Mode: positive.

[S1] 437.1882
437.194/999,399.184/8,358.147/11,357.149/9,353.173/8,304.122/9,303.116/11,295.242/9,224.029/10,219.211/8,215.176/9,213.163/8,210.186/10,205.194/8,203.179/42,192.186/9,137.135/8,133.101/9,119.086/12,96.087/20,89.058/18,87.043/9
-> Fragments with one fitting formula: 133.101 C10H13+. Retention 22.3 min.

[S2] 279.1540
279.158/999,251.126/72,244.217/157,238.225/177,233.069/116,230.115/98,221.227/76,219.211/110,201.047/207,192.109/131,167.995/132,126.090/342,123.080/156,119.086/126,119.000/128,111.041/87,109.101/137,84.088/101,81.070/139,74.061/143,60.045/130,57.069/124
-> Neutral losses: C2H4 to 251.126. Fragments with one fitting formula: 123.080 C8H11O+, 109.101 C8H13+, 81.070 C6H9+, 74.061 C3H8NO+. Retention 19.8 min.

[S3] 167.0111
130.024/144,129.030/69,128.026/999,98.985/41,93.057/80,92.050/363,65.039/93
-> No annotation. Retention 20.5 min.

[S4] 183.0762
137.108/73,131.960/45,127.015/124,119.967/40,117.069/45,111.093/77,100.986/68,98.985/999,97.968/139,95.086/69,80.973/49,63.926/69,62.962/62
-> Tentatively Triethyl phosphate, CCOP(=O)(OCC)OCC (C6H15O4P, [M+H]+). This spectrum alone may not be enough to confirm it. Retention 20.4 min.
Structure candidates for C6H15O4P [M+H]+, most likely first: Triethyl phosphate, CCOP(=O)(OCC)OCC 0.55; not listed 0.45
Peak formulas, by exact mass: 127.015 = C2H8O4P+ (loss of C4H8); 98.985 = H4O4P+ (loss of C6H12); 80.973 = H2O3P+

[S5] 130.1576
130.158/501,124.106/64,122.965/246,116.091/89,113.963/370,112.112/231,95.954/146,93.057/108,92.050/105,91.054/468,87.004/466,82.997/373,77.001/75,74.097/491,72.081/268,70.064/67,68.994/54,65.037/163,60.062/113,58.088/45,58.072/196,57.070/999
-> Best ion formula, uncertain: C8H20N+. Some main peaks are unassigned, so the spectrum may be mixed. Retention 22.4 min.

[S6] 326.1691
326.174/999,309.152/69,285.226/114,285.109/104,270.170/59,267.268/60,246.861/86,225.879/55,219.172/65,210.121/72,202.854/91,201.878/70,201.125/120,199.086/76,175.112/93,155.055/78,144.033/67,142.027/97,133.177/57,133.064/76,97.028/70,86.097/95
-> Not annotated. Retention 21.0 min.

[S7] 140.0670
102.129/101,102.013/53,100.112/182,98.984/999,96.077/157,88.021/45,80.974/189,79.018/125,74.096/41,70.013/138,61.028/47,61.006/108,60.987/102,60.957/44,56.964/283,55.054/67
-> Fragments with one fitting formula: 55.054 C4H7+. Retention 19.9 min.

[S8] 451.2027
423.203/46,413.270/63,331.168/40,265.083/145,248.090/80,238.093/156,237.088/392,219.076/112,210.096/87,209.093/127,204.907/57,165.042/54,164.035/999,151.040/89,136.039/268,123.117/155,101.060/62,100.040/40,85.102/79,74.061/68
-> Likely formula C22H30N2O8 ([M+H]+, ion C22H31N2O8+). Retention 21.4 min.

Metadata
Sample origin: Streptomyces sp.
This injection: medium: GYM; material: culture broth; strain: CBMAI 2043
Title: Endophytic Streptomyces sp. CBMAI 2043
